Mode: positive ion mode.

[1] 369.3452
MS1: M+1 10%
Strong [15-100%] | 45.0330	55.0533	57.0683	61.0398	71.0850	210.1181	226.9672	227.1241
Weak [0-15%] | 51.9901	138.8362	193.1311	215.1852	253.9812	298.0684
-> Ranked ion formulas (unconfirmed): C22H45N2O2+, score 0.78. The first would be C22H44N2O2 as [M+H]+. Assuming C22H45N2O2+: fragment formulas: 71.0850 C5H11+, 57.0683 C4H9+, 55.0533 C4H7+, 45.0330 C2H5O+. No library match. Eluted at 30.0 min. Collision energy 20.

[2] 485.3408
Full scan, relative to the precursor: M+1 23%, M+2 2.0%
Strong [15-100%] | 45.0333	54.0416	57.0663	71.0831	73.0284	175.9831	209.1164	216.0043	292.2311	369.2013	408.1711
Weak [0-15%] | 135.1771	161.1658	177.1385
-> Small ions: 161.1658 C8H21N2O+, 73.0284 C3H5O2+, 45.0333 C2H5O+. No confident formula. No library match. Eluted at 30.0 min. Collision energy 20.

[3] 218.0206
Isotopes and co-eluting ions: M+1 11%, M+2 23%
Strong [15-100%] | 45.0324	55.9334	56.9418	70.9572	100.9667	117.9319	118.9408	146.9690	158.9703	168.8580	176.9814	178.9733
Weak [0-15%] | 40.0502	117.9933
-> Likely inorganic or metal-containing ion. Estimated probability 0.65. Eluted at 30.0 min. Collision energy 20.

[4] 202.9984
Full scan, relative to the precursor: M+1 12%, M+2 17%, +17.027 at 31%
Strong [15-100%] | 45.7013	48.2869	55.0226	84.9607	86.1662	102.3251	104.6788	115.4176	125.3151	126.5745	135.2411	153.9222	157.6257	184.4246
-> Likely inorganic or metal-containing ion. A better scan would help confirm this. Estimated probability 0.78. Eluted at 30.0 min. Collision energy 20.

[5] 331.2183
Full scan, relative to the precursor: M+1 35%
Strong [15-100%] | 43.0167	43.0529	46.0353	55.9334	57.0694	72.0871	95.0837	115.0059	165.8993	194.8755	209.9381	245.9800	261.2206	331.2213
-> Small ions: 57.0694 C4H9+, 43.0529 C3H7+, 43.0167 C2H3O+. No confident formula. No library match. Eluted at 30.0 min. Collision energy 20.

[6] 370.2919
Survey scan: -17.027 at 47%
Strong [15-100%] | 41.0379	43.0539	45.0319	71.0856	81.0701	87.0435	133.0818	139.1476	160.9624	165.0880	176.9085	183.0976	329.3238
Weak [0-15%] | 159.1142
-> Ranked ion formulas (unconfirmed): C21H40NO4+, score 0.51. Assuming C21H40NO4+: fragment formulas: 159.1142 C12H15+, 139.1476 C10H19+, 87.0435 C4H7O2+, 81.0701 C6H9+, 71.0856 C5H11+, 45.0319 C2H5O+, 43.0539 C3H7+, 41.0379 C3H5+. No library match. Eluted at 30.0 min. Collision energy 20.

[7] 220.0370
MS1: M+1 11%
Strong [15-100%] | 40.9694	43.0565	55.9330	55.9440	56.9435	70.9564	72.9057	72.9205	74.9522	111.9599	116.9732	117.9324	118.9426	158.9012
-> Likely inorganic or metal-containing ion. Estimated probability 0.65. Eluted at 30.0 min. Collision energy 20.

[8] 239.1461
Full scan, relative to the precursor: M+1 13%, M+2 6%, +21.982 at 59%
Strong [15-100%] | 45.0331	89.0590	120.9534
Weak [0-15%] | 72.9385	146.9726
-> Likely pentaethylene glycol, OCCOCCOCCOCCOCCO (C10H22O6, [M+H]+). Likely class: Organooxygen compounds. A better scan would help confirm this. Estimated probability 0.72. Eluted at 30.0 min. Collision energy 20.
Peak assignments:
- 89.0590: C4H9O2+ from *CCOCCO
- 45.0331: C2H5O+
Structure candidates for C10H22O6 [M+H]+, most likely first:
- 0.72 pentaethylene glycol, OCCOCCOCCOCCOCCO
- 0.28 not listed

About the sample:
Source: Homo sapiens
Instrument: Bruker TIMS tof MS
Preparation in this study: Urine centrifuged, passed through 10 kDa FASP membrane (filtrate and residue collected) or left untreated, water-diluted; reversed-phase C18 LC, Bruker timsTOF/QTOF, positive mode, auto-MS/MS.
Run details: material: urine; extract: FASP filtrate; factor: Metabolite peak Area; chromatography: Reversed phase; Bruker Intensity Solo 1.8 C18-2 (2.1 × 100 mm 1.8 μm 90 Å)
Study: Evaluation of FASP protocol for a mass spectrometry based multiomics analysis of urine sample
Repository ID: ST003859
